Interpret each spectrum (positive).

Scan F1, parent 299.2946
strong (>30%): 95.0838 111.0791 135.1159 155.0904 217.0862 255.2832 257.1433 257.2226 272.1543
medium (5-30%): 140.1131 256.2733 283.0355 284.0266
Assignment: Likely formula C19H38O2 ([M+H]+, ion C19H39O2+). Eluted at 506 s.

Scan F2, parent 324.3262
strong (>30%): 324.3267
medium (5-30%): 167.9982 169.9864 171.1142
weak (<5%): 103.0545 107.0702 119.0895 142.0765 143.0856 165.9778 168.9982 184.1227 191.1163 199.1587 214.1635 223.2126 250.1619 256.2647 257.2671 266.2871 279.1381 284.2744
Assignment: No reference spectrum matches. Formula: undetermined. Neutral losses: C5H8 to 256.2647. Low-mass fragments fit 107.0702 C4H11O3+, 103.0545 C8H7+. Eluted at 510 s.

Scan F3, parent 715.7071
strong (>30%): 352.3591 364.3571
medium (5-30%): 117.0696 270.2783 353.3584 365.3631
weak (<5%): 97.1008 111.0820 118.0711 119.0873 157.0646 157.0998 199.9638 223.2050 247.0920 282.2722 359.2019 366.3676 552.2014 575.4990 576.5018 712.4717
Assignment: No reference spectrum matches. Ranked ion formulas (unconfirmed): C47H91N2O2+ (score 0.74, explains 58%). Under C47H91N2O2+: assigned ions: 364.3571 C24H46NO+, 352.3591 C23H46NO+, 270.2783 C17H36NO+, 117.0696 C9H9+. Eluted at 515 s.

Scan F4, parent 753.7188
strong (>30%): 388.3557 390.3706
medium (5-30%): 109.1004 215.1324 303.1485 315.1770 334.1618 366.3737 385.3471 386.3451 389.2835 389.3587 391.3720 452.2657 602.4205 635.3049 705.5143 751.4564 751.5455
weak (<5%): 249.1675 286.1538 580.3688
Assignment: [2M+Na]+ of C24H47NO; probably N-cyclohexyloctadecanamide, CCCCCCCCCCCCCCCCCC(=O)NC1CCCCC1 or a near isomer. Another ion of the same compound would help confirm this. Confidence 0.72. Eluted at 530 s.
Peak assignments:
366.3737 = C24H48NO+
109.1004 = C8H13+

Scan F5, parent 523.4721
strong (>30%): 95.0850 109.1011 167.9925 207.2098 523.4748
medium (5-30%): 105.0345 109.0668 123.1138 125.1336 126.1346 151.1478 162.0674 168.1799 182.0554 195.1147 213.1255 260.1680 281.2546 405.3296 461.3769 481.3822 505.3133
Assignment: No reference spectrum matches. Formula: undetermined. Low-mass fragments fit 151.1478 C11H19+, 125.1336 C9H17+, 109.1011 C8H13+. Eluted at 534 s.

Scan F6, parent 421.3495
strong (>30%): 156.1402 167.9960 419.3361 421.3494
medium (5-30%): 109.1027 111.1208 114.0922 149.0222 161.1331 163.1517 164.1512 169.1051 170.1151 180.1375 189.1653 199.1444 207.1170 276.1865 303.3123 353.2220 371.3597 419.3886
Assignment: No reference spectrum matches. Formula: undetermined. Low-mass fragments fit 161.1331 C12H17+, 114.0922 C6H12NO+. Eluted at 539 s.

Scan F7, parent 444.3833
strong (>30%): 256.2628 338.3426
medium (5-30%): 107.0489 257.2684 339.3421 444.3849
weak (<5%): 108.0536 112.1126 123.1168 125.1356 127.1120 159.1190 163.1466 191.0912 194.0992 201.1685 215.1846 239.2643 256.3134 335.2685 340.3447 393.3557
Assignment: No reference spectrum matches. Ranked ion formulas (unconfirmed): C29H50NO2+ (score 0.84, explains 52%). If right, neutral C29H49NO2, [M+H]+. Under C29H50NO2+: assigned ions: 338.3426 C22H44NO+, 256.2628 C16H34NO+, 112.1126 C7H14N+, 107.0489 C7H7O+. Eluted at 544 s.

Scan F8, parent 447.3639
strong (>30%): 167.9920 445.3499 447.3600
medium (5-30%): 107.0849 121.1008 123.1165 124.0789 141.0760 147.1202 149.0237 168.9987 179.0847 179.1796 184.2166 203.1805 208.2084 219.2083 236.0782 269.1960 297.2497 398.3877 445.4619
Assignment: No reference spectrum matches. Formula: undetermined. Low-mass fragments fit 141.0760 C5H9N4O+, 123.1165 C9H15+, 121.1008 C9H13+. Eluted at 555 s.

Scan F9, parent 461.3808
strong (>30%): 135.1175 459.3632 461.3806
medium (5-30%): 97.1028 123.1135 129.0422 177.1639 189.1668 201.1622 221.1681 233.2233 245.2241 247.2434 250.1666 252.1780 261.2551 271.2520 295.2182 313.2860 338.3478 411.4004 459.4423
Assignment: Ion formula probably C30H53OS+. Eluted at 566 s.

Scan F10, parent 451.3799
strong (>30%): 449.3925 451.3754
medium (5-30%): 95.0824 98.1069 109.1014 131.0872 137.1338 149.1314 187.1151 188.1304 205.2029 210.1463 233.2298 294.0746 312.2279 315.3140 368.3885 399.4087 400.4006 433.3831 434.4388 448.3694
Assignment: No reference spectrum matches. Formula: undetermined. Low-mass fragments fit 109.1014 C8H13+. Eluted at 568 s.

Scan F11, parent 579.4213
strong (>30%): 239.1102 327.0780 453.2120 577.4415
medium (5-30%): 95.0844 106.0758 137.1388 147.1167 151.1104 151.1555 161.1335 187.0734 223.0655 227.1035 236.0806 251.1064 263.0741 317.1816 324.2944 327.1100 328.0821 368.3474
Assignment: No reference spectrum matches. Formula: undetermined. Low-mass fragments fit 161.1335 C12H17+, 147.1167 C11H15+. Eluted at 575 s.

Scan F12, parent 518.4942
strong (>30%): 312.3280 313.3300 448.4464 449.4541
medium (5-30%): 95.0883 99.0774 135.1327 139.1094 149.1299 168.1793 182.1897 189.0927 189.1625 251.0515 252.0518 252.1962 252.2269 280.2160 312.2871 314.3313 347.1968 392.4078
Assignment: Likely formula C34H65NO3 ([M+H-H2O]+, ion C34H64NO2+). This scan alone may not settle the call. Confidence 0.72. Eluted at 585 s.
Peak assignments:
312.3280 = C20H42NO+
312.2871 = C19H38NO2+
252.1962 = C15H26NO2+
189.1625 = C14H21+
182.1897 = C12H24N+

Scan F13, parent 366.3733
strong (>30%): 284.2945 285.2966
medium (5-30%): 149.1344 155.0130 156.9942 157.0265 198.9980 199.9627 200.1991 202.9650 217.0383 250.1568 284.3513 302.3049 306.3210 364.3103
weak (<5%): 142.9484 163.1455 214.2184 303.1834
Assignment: [M+H]+ of C24H47NO; probably N-cyclohexyloctadecanamide, CCCCCCCCCCCCCCCCCC(=O)NC1CCCCC1 or a near isomer. This scan alone may not settle the call. Confidence 0.73. Eluted at 590 s.
Peak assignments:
284.2945 = C18H38NO+
200.1991 = C12H26NO+
Ranked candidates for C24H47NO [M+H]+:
0.73 N-cyclohexyloctadecanamide, CCCCCCCCCCCCCCCCCC(=O)NC1CCCCC1
0.27 other

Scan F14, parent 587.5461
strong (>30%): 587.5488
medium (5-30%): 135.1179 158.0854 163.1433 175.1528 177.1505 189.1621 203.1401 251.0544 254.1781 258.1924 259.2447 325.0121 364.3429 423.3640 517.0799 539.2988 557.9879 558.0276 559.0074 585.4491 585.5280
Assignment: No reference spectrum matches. Formula: undetermined. Low-mass fragments fit 163.1433 C7H19N2O2+, 135.1179 C10H15+. Eluted at 604 s.

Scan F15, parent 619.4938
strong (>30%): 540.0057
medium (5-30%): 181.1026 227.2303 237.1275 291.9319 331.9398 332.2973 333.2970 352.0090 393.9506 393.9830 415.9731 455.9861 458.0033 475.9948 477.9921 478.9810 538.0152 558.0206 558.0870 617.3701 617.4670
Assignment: Ion formula probably C36H68NaO6+. The call may need more than this one scan. Much of the strong signal is not assigned to this ion. Eluted at 618 s.

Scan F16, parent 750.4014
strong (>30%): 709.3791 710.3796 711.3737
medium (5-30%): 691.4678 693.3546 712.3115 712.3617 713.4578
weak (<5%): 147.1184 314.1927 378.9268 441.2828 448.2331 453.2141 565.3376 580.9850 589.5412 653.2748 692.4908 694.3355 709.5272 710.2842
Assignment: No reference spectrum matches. Ranked ion formulas (unconfirmed): C46H56NO8+ (score 0.11, explains 59%). Eluted at 697 s.

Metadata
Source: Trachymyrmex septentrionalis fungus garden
Mass spectrometer: maXis
Preparation in this study: Fungus gardens extracted with dichloromethane:methanol 2:1; UltiMate 3000 UPLC, Kinetex C18 1.7 um 50x2.1 mm column, maXis Q-TOF, ESI positive.
Material: fungus garden
Latitude and longitude as deposited: 34.58 N, 78.45 W
Extract: dichloromethane-methanol 2:1
Method: reverse phase C18, ESI positive, maXis Q-TOF
Dataset: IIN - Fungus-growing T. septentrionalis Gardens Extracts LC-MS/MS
